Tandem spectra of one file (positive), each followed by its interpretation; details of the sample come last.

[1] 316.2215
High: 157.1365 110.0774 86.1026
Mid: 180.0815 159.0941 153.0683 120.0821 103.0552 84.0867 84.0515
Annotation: Best ion formula, uncertain: C15H30N3O4+. This scan alone may not settle the call. Much of the strong signal is not assigned to this ion. RT 3.3 min.

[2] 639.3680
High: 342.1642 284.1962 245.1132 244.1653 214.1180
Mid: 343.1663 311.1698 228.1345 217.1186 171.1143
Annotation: C30H51N6O9+; most likely C30H50N6O9 as [M+H]+. No structure assigned. Class: Polypeptides. This scan alone may not settle the call. (p = 0.88). RT 3.2 min.
Fragment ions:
  311.1698 C13H27O8+
  245.1132 C10H17N2O5+
  244.1653 C11H22N3O3+
  228.1345 C10H18N3O3+
  217.1186 C9H17N2O4+

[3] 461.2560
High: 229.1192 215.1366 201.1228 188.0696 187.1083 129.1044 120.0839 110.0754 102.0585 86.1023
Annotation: No annotation. RT 3.1 min.

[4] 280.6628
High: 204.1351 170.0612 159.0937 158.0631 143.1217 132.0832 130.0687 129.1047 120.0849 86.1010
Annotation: No confident match or formula. RT 3.2 min.

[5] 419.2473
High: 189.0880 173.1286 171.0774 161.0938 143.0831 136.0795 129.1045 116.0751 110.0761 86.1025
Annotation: The ion is C18H35N4O7+. This scan alone may not settle the call. RT 3.0 min.

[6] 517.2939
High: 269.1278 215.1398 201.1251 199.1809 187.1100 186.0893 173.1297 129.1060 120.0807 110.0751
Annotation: Small ions: 120.0807 C8H10N+. RT 3.0 min.

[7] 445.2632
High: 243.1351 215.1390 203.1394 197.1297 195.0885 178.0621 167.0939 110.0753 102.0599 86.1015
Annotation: Best ion formula, uncertain: C20H37N4O7+. (p = 0.75). RT 3.3 min.
Fragment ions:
  243.1351 C11H19N2O4+
  215.1390 C10H19N2O3+
  203.1394 C9H19N2O3+
  197.1297 C10H17N2O2+
  195.0885 C8H11N4O2+
  178.0621 C8H8N3O2+
  167.0939 C7H11N4O+

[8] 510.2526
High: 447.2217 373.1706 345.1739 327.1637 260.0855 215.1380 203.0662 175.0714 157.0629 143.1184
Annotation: Small ions: 143.1184 C7H15N2O+. RT 3.0 min.

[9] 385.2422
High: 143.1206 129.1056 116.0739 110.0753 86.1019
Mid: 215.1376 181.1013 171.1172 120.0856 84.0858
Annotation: Best ion formula, uncertain: C18H33N4O5+. Another ion of the same compound would help confirm this. Much of the strong signal is not assigned to this ion. RT 3.3 min.

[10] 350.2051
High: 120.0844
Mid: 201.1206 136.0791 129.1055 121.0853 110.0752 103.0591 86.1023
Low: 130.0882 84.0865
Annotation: C18H28N3O4+; most likely C18H27N3O4 as [M+H]+. No structure assigned. Much of the strong signal is not assigned to this ion. RT 3.1 min.

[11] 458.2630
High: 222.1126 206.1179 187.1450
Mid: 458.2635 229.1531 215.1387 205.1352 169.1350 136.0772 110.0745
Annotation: Best ion formula, uncertain: C25H36N3O5+. (p = 0.84). RT 3.2 min.
Fragment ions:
  458.2635 C25H36N3O5+ (precursor)
  222.1126 C12H16NO3+
  215.1387 C10H19N2O3+
  206.1179 C12H16NO2+
  187.1450 C9H19N2O2+

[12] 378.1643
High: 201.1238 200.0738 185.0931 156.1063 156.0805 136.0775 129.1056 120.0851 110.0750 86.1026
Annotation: Best ion formula, uncertain: C18H24N3O6+. Another ion of the same compound would help confirm this. Much of the strong signal is not assigned to this ion. RT 2.9 min.

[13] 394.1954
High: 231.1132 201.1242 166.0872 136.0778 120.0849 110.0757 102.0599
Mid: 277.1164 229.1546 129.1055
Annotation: The ion is C19H28N3O6+. This scan alone may not settle the call. Much of the strong signal is not assigned to this ion. RT 3.2 min.

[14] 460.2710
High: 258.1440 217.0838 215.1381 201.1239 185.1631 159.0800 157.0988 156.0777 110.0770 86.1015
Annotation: Unknown. RT 2.9 min.

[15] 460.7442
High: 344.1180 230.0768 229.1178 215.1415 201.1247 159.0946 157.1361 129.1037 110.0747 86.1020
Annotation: No annotation. RT 3.2 min.

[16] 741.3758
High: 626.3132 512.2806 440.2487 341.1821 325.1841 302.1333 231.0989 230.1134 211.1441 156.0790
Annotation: Best ion formula, uncertain: C32H53N8O12+. (p = 0.70). RT 3.0 min.
Fragment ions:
  626.3132 C27H44N7O10+
  325.1841 C10H25N6O6+
  230.1134 C9H16N3O4+
  211.1441 C11H19N2O2+

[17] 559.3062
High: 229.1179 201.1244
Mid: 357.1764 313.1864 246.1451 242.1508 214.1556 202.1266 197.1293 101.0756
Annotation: C24H43N6O9+; most likely C24H42N6O9 as [M+H]+. No structure assigned. (p = 0.71). RT 3.3 min.
Fragment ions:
  357.1764 C15H25N4O6+
  246.1451 C10H20N3O4+
  242.1508 C11H20N3O3+
  229.1179 C10H17N2O4+
  214.1556 C10H20N3O2+
  201.1244 C9H17N2O3+
  197.1293 C10H17N2O2+

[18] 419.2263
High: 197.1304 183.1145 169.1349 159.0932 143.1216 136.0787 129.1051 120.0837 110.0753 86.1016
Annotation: Best ion formula, uncertain: C21H31N4O5+. This scan alone may not settle the call. Much of the strong signal is not assigned to this ion. RT 3.2 min.

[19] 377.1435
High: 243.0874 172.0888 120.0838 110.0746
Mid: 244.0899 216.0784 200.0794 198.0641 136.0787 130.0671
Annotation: [M+H]+ of C17H20N4O6; best candidate, uncertain: Riboflavin, Cc1cc2nc3c(=O)[nH]c(=O)nc-3n(CC(O)C(O)C(O)CO)c2cc1C. (p = 0.58). RT 3.2 min.
Chance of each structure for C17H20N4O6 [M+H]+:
  Riboflavin, Cc1cc2nc3c(=O)[nH]c(=O)nc-3n(CC(O)C(O)C(O)CO)c2cc1C, p=0.58
  Cc1ccc2c(nc3c(=O)[nH]c(=O)nc-3n2CC(O)C(O)C(O)CO)c1C, p=0.07
  Cc1cc2nc3[nH]c(=O)n(CC(O)C(O)C(O)CO)c(=O)c3nc2cc1C, p=0.03
  other, p=0.32
Fragment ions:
  216.0784 C13H12O3+•
  200.0794 C8H12N2O4+•
  198.0641 C8H10N2O4+•
  172.0888 C12H12O+•

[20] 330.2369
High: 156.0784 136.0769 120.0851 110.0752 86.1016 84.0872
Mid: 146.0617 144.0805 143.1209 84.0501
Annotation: Best ion formula, uncertain: C16H32N3O4+. The call may need more than this one scan. Much of the strong signal is not assigned to this ion. RT 3.1 min.

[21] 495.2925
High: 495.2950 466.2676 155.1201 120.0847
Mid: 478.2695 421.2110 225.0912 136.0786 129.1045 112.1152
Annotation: Best ion formula, uncertain: C28H39N4O4+. This scan alone may not settle the call. RT 3.1 min.

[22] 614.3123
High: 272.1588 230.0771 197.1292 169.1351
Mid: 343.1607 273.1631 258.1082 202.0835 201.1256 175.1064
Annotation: C26H44N7O10+; most likely C26H43N7O10 as [M+H]+. No structure assigned. (p = 0.86). RT 3.1 min.
Fragment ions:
  272.1588 C10H20N6O3+•
  258.1082 C10H16N3O5+
  230.0771 C8H12N3O5+
  201.1256 C12H15N3+•
  197.1292 C10H17N2O2+

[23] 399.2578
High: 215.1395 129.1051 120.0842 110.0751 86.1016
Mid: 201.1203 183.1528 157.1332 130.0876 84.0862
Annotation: Best ion formula, uncertain: C19H35N4O5+. RT 3.2 min.

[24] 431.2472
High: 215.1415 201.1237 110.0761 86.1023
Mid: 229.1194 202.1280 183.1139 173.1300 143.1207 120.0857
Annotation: C19H35N4O7+; most likely C19H34N4O7 as [M+H]+. No structure assigned. This scan alone may not settle the call. (p = 0.86). RT 3.2 min.
Fragment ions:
  229.1194 C10H17N2O4+
  215.1415 C13H17N3+•
  201.1237 C9H17N2O3+
  183.1139 C9H15N2O2+

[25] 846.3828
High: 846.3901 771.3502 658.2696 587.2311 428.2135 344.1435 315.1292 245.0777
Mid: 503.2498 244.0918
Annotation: Best ion formula, uncertain: C34H56N9O16+. (p = 0.65). RT 3.1 min.
Fragment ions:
  846.3901 C34H56N9O16+ (precursor)
  771.3502 C32H51N8O14+ loss of C2H5NO2
  244.0918 C7H12N6O4+•

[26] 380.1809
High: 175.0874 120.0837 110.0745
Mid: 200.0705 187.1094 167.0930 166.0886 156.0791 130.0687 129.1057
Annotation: Best ion formula, uncertain: C18H26N3O6+. This scan alone may not settle the call. Much of the strong signal is not assigned to this ion. RT 3.2 min.

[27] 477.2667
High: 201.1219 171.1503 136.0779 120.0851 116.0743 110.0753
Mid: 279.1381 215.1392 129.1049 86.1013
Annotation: Best ion formula, uncertain: C24H37N4O6+. This scan alone may not settle the call. Much of the strong signal is not assigned to this ion. RT 3.1 min.

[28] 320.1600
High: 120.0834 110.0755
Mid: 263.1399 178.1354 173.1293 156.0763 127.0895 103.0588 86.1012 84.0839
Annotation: Best ion formula, uncertain: C16H22N3O4+. The call may need more than this one scan. Much of the strong signal is not assigned to this ion. RT 3.0 min.

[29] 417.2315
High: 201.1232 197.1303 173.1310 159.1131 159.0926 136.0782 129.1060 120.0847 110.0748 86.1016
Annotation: Small ions: 159.1131 C7H15N2O2+. RT 3.2 min.

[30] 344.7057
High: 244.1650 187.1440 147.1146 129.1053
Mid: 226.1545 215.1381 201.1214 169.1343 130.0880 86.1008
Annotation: Unknown. RT 3.0 min.

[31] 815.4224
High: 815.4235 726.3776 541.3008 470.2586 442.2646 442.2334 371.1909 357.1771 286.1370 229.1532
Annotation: Best ion formula, uncertain: C34H59N10O13+. (p = 0.69). RT 3.1 min.
Fragment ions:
  815.4235 C34H59N10O13+ (precursor)
  726.3776 C31H52N9O11+ loss of C3H7NO2

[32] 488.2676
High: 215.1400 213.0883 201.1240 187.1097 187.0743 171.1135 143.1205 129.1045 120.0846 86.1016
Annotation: Best ion formula, uncertain: C21H38N5O8+. This scan alone may not settle the call. (p = 0.72). RT 3.1 min.
Fragment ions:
  215.1400 C10H19N2O3+
  213.0883 C9H13N2O4+
  201.1240 C9H17N2O3+
  187.1097 C11H13N3+•
  187.0743 C10H9N3O+•
  171.1135 C8H15N2O2+

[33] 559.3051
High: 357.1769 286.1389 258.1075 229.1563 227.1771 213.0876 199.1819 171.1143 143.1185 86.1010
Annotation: C24H43N6O9+; most likely C24H42N6O9 as [M+H]+. No structure assigned. This scan alone may not settle the call. (p = 0.88). RT 2.9 min.
Fragment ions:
  357.1769 C15H25N4O6+
  258.1075 C8H14N6O4+•
  213.0876 C9H13N2O4+
  143.1185 C7H15N2O+

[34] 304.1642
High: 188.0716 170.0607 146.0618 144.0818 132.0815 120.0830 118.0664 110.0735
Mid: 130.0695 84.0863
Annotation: The ion is C16H22N3O3+. This scan alone may not settle the call. RT 3.1 min.

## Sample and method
Organism: Mus musculus
MS platform: maXis 4G
Sample metadata: treatment: glycocholic acid gavage; extract: methanol-water (7:3); material: ileum
Data set: Bile acids gavage experiment
MassIVE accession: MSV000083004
